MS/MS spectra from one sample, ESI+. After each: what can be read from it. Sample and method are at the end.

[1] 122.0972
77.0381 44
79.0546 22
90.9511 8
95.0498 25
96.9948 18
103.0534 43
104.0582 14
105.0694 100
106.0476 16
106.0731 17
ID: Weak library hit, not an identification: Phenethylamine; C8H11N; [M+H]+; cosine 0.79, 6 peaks. Candidate ion formulas, none certain: C8H12N+, score 0.42. Neutral losses: NH3 to 105.0694. Fragments with one fitting formula: 105.0694 C8H9+, 79.0546 C6H7+, 77.0381 C6H5+. Elutes at 1.4 min.

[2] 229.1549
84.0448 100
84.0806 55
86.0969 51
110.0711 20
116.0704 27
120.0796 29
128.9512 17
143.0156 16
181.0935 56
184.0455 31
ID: Ion C11H21N2O3+, likely [M+H]+ of C11H20N2O3; structure open. Elutes at 1.4 min.

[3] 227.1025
84.0450 100 C4H6NO+
84.0809 35 C5H10N+
84.9579 24
100.9345 19
116.0703 28 C5H10NO2+
125.0705 22 C6H9N2O+
152.1205 23
180.1128 33
181.0984 47
209.0927 25 C10H13N2O3+ loss of H2O
ID: Ion C10H15N2O4+, likely [M+H]+ of C10H14N2O4; structure open. Likely class: Carboxylic acids and derivatives. Elutes at 1.5 min.

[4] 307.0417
84.0812 11 C5H10N+
86.0059 11 C3H4NS+
112.0202 13
132.0110 13 C4H6NO2S+
140.0177 48
184.0319 19
186.0217 100 C7H8NO3S+
217.9954 38 C10H6N2S2+•
218.9950 13
219.9916 14
ID: Ion C10H15N2O5S2+, likely [M+H]+ of C10H14N2O5S2; structure open. A better scan would help confirm this. Elutes at 1.5 min.

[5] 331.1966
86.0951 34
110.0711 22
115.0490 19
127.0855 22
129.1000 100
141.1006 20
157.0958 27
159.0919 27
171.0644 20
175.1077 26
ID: Best ion formula, uncertain: C14H27N4O5+. A better scan would help confirm this. Elutes at 1.5 min.

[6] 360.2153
84.0436 6 C4H6NO+
84.0799 8 C5H10N+
86.0602 72 C4H8NO+
86.0971 36 C5H12N+
88.0389 5 C3H6NO2+
143.1193 31
171.0743 6
185.1633 6
189.0875 100 C7H13N2O4+
190.0879 13
ID: Ion C16H30N3O6+, likely [M+H]+ of C16H29N3O6; structure open. A better scan would help confirm this. Elutes at 1.5 min.
Structure candidates for C16H29N3O6 [M+H]+, most likely first: Leu-Val-Glu, CC(C)CC(N)C(=O)NC(C(=O)NC(CCC(=O)O)C(=O)O)C(C)C (0.29); Ile-Val-Glu, CCC(C)C(N)C(=O)NC(C(=O)NC(CCC(=O)O)C(=O)O)C(C)C (0.11); Val-Ile-Glu, CCC(C)C(NC(=O)C(N)C(C)C)C(=O)NC(CCC(=O)O)C(=O)O (0.07); Val-Leu-Glu, CC(C)CC(NC(=O)C(N)C(C)C)C(=O)NC(CCC(=O)O)C(=O)O (0.03); other (0.50)

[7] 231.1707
84.0808 51 C5H10N+
85.0400 11 C3H5N2O+
86.0963 100 C5H12N+
91.9552 12
105.9394 11
113.0930 14
137.0815 11
141.9985 11
172.9374 11
178.0519 11
ID: Best ion formula, uncertain: C11H23N2O3+. Elutes at 1.6 min.

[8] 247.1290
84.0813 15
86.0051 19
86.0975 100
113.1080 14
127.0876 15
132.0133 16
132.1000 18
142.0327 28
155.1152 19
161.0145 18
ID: Composition C10H19N2O5+; not identified further. A better scan would help confirm this. Elutes at 1.6 min.

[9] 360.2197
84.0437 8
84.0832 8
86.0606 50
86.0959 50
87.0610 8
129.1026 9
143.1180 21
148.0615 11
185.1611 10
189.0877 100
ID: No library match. No formula scored well. Fragments with one fitting formula: 143.1180 C7H15N2O+, 129.1026 C6H13N2O+, 86.0959 C5H12N+, 86.0606 C4H8NO+, 84.0437 C4H6NO+. Commonly read as 86.0959 (leucine or isoleucine immonium), though other structures fit. Elutes at 1.6 min.

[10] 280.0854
84.0461 16
84.0820 36
114.0365 21 C5H8NS+
116.0709 21 C5H10NO2+
119.0506 20
136.0763 95 C8H10NO+
142.0338 100 C2H8NO6+
187.0654 17
202.0531 23 C8H12NO3S+ loss of C2H6O3
203.0379 19 C8H11O4S+ loss of C2H7NO2
ID: Ion C10H18NO6S+, likely [M+H]+ of C10H17NO6S; structure open. Likely class: Carboxylic acids and derivatives. A better scan would help confirm this. Elutes at 1.6 min.
Structure candidates for C10H17NO6S [M+H]+, most likely first: COC(=O)CCC(NC(CS)C(=O)O)C(=O)OC (in silico) (0.19); O=C(O)CCCC(NC(CCS)C(=O)O)C(=O)O (0.03); other (0.78)

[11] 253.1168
84.0443 14 C4H6NO+
86.0029 10
120.0808 100 C8H10N+
121.0854 20
128.9837 10
131.0464 20
133.0704 9
151.0206 14
166.0886 15
177.1427 12
ID: [M+H]+ of C12H16N2O4; a weak lead is Ser-phe, NC(CO)C(=O)NC(Cc1ccccc1)C(=O)O or something close to it. A better scan would help confirm this. Elutes at 1.7 min.
Structure candidates for C12H16N2O4 [M+H]+, most likely first: Ser-phe, NC(CO)C(=O)NC(Cc1ccccc1)C(=O)O (0.13); other (0.87)

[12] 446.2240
86.0601 77 C4H8NO+
86.0970 37 C5H12N+
143.0798 40
143.1179 45 C7H15N2O+
163.0714 27 C5H11N2O4+
171.0767 36 C7H11N2O3+
171.1133 19 C8H15N2O2+
258.1075 25 C10H16N3O5+
276.1176 100 C10H18N3O6+
277.1213 23
ID: Ion C18H32N5O8+, likely [M+H]+ of C18H31N5O8; structure open. Elutes at 1.7 min.

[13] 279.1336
84.0436 25 C4H6NO+
84.0807 17 C5H10N+
91.0542 26 C7H7+
104.9996 19
114.0380 19
136.0758 100 C8H10NO+
142.0324 67
200.0700 20 C12H10NO2+ loss of C2H9NO2
202.0490 15 C11H8NO3+ loss of C3H11NO
220.0645 17
ID: Best ion formula, uncertain: C14H19N2O4+. Likely class: Carboxylic acids and derivatives. Elutes at 1.7 min.

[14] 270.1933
84.0812 14 C5H10N+
86.0969 12 C5H12N+
98.0599 19 C5H8NO+
138.1279 12 C9H16N+
166.1223 10 C10H16NO+
183.1487 60 C10H19N2O+ loss of C2H5N3O
184.1537 9
211.1450 100 C11H19N2O2+ loss of CH5N3
212.1508 11
270.1912 18 precursor
ID: [M+H]+ of C12H23N5O2; a weak lead is cyclo(L-Leu-Arg), CC(C)CC1NC(=O)C(CCCNC(=N)N)NC1=O or something close to it. Elutes at 1.8 min.
Structure candidates for C12H23N5O2 [M+H]+, most likely first: cyclo(L-Leu-Arg), CC(C)CC1NC(=O)C(CCCNC(=N)N)NC1=O (0.44); CCC(C)C1NC(=O)C(CCCNC(=N)N)NC1=O (in silico) (0.07); other (0.49)

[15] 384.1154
120.0801 12 C8H10N+
136.0615 12 C5H6N5+
136.0735 16
162.0771 37 C7H8N5+
192.0523 26 C7H6N5O2+
206.0689 13 C10H10N2O3+•
234.0620 17
252.0734 100 C9H10N5O4+
270.1983 13
286.1450 14
ID: Likely S-N6-succinyladenosine, O=C(O)CC(Nc1ncnc2c1ncn2C1OC(CO)C(O)C1O)C(=O)O or a close isomer (C14H17N5O8, [M+H]+). Elutes at 1.8 min.
Structure candidates for C14H17N5O8 [M+H]+, most likely first: S-N6-succinyladenosine, O=C(O)CC(Nc1ncnc2c1ncn2C1OC(CO)C(O)C1O)C(=O)O (0.45); other (0.55)

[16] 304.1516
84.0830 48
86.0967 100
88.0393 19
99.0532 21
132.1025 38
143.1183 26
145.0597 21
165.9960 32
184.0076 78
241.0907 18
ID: Composition C12H22N3O6+; not identified further. A better scan would help confirm this. Some main peaks are unassigned, so the spectrum may be mixed. Elutes at 1.8 min.

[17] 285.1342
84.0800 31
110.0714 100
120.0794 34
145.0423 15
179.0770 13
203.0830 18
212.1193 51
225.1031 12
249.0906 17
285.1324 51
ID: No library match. No formula scored well. Fragments with one fitting formula: 84.0800 C5H10N+. Commonly read as 84.0800 (lysine or pipecolate immonium), though other structures fit. Elutes at 1.9 min.

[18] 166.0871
84.9595 100
86.0986 11
99.0038 9
103.0544 60 C8H7+ loss of CH5NO2
120.0800 58 C8H10N+ loss of CH2O2
122.9485 7
124.0198 9
124.1096 6
124.9583 6
151.0049 7
ID: Composition C9H12NO2+; not identified further. Possibly formed in the source. Elutes at 1.9 min.

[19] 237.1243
84.0813 15 C5H10N+
120.0813 100 C8H10N+
121.0836 14
144.0019 6
152.0868 8
166.0880 12
170.9142 9
175.1215 7
196.9156 5
235.0859 5
ID: Ion C12H17N2O3+, likely [M+H]+ of C12H16N2O3; structure open. Likely class: Carboxylic acids and derivatives. Elutes at 1.9 min.
Structure candidates for C12H16N2O3 [M+H]+, most likely first: beta-Ala-Phe, NCCC(=O)NC(Cc1ccccc1)C(=O)O (0.08); Ala-phe, CC(N)C(=O)NC(Cc1ccccc1)C(=O)O (0.05); other (0.87)

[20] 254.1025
84.9601 16
93.0702 15 C7H9+
94.0262 35
101.0285 13
105.0702 21 C8H9+
112.0397 78 C5H6NO2+
122.0257 42
140.0341 100 C6H6NO3+
172.0692 12
202.0494 16 C11H8NO3+ loss of CH8O2
ID: Ion C12H16NO5+, likely [M+H]+ of C12H15NO5; structure open. Elutes at 2.0 min.

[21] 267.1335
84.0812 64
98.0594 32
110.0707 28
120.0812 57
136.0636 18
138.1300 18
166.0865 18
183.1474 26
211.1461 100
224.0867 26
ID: Composition C13H19N2O4+; not identified further. A better scan would help confirm this. Elutes at 2.0 min.

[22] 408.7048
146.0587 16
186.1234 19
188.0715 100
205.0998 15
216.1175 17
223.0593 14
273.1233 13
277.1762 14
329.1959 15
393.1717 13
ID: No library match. No formula scored well. Elutes at 2.1 min.

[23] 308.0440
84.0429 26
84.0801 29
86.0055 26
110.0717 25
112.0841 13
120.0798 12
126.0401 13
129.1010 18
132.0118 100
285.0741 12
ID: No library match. No formula scored well. Neutral losses: C6H8O6 to 132.0118. Fragments with one fitting formula: 84.0801 C5H10N+. Commonly read as 84.0801 (lysine or pipecolate immonium), though other structures fit. Elutes at 2.1 min.

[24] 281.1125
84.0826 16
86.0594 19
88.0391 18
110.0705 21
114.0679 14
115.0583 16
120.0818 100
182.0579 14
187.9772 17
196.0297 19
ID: Composition C13H17N2O5+; not identified further. A better scan would help confirm this. Elutes at 2.1 min.

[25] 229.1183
84.0441 100 C4H6NO+
84.0798 31 C5H10N+
84.9619 11
86.0965 37 C5H12N+
113.1086 25
116.0699 53 C5H10NO2+
141.1007 13
169.0989 15
181.0962 16 C9H13N2O2+ loss of CH4O2
183.1158 15
ID: Ion C10H17N2O4+, likely [M+H]+ of C10H16N2O4; structure open. Elutes at 2.2 min.

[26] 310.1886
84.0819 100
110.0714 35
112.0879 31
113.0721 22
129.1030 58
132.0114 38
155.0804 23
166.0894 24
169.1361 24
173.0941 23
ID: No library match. No formula scored well. Fragments with one fitting formula: 129.1030 C6H13N2O+. Elutes at 2.2 min.

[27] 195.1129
98.0598 94 C5H8NO+ loss of C5H7NO
106.0418 14 C7H6O+•
107.0493 43 C7H7O+ loss of C3H8N2O
111.0965 12
130.0639 17
135.0434 100 C8H7O2+ loss of C2H8N2
136.0462 28
151.1241 22
166.9411 12
195.1120 81 precursor
ID: Best ion formula, uncertain: C10H15N2O2+. Elutes at 2.2 min.

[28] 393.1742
86.0597 42 C4H8NO+
120.0811 25 C8H10N+
129.1020 41 C6H13N2O+
155.0805 24 C7H11N2O2+
158.0926 18 C6H12N3O2+
177.1015 53 C10H13N2O+
189.0879 100 C7H13N2O4+
190.0914 17
284.1240 17 C12H18N3O5+
329.1944 19
ID: Best ion formula, uncertain: C18H25N4O6+. A better scan would help confirm this. Elutes at 2.2 min.

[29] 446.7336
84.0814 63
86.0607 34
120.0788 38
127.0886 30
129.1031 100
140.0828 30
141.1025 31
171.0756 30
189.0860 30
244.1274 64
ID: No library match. No formula scored well. Fragments with one fitting formula: 171.0756 C7H11N2O3+, 141.1025 C7H13N2O+, 129.1031 C6H13N2O+, 86.0607 C4H8NO+, 84.0814 C5H10N+. Commonly read as 84.0814 (lysine or pipecolate immonium), though other structures fit. Elutes at 2.2 min.

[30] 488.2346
86.0603 85 C4H8NO+
86.0964 18 C5H12N+
110.0717 20 C5H8N3+
129.1018 22 C6H13N2O+
143.0805 42
143.1170 25 C7H15N2O+
171.0757 65 C7H11N2O3+
189.0871 12 C7H13N2O4+
205.0819 31 C7H13N2O5+
318.1294 100 C12H20N3O7+
ID: Ion C20H34N5O9+, likely [M+H]+ of C20H33N5O9; structure open. Elutes at 2.3 min.
Structure candidates for C20H33N5O9 [M+H]+, most likely first: CC(C)CC(NC(=O)CN)C(=O)N1CC(O)CC1C(=O)NCC(=O)NC(CCC(=O)O)C(=O)O (0.25); CCC(C)C(NC(=O)CN)C(=O)N1CC(O)CC1C(=O)NCC(=O)NC(CCC(=O)O)C(=O)O (in silico) (0.03); other (0.72)

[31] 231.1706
84.0443 27 C4H6NO+
84.0801 13 C5H10N+
86.0966 88 C5H12N+
87.1007 18
105.0726 11
110.0722 17
116.0709 100 C5H10NO2+
120.0823 16
122.0310 10
132.1020 12 C6H14NO2+ loss of C5H9NO
ID: Ion C11H23N2O3+, likely [M+H]+ of C11H22N2O3; structure open. Likely class: Carboxylic acids and derivatives. Elutes at 2.3 min.

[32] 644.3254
86.0606 54 C4H8NO+
86.0961 39 C5H12N+
171.0761 68 C7H11N2O3+
187.0725 60 C8H7N6+
189.0872 100
255.1352 43
286.1402 46
343.1628 44
415.1852 44 C19H29NO9+•
456.2459 56
ID: Ion C27H46N7O11+, likely [M+H]+ of C27H45N7O11; structure open. Elutes at 2.4 min.

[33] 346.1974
84.0812 46 C5H10N+
86.0965 100 C5H12N+
116.0701 41 C5H10NO2+
120.0822 49
129.1028 63 C6H13N2O+
132.1020 52 C6H14NO2+
156.1023 26 C8H14NO2+
187.1075 34 C8H15N2O3+
201.1254 91 C12H15N3+•
215.1031 24 C9H15N2O4+
ID: Best ion formula, uncertain: C15H28N3O6+. Elutes at 2.4 min.
Structure candidates for C15H27N3O6 [M+H]+, most likely first: Leu-Asp-Val, CC(C)CC(N)C(=O)NC(CC(=O)O)C(=O)NC(C(=O)O)C(C)C (0.14); Val-Asp-Ile, CCC(C)C(NC(=O)C(CC(=O)O)NC(=O)C(N)C(C)C)C(=O)O (0.07); Val-Asp-Leu, CC(C)CC(NC(=O)C(CC(=O)O)NC(=O)C(N)C(C)C)C(=O)O (0.04); Ile-Asp-Val, CCC(C)C(N)C(=O)NC(CC(=O)O)C(=O)NC(C(=O)O)C(C)C (0.04); other (0.71)

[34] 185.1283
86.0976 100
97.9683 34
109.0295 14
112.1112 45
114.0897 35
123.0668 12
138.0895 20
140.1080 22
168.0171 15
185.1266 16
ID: Best ion formula, uncertain: C9H17N2O2+. Elutes at 2.5 min.

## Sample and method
Instrument: maXis
Run type: medium control
Time: 72 h anaerobic incubation
Method: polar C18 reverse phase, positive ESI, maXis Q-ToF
Extract: methanol
Strain: Bacteroides stercoris CC31F
Medium: fecal culture medium with bile salts
Project: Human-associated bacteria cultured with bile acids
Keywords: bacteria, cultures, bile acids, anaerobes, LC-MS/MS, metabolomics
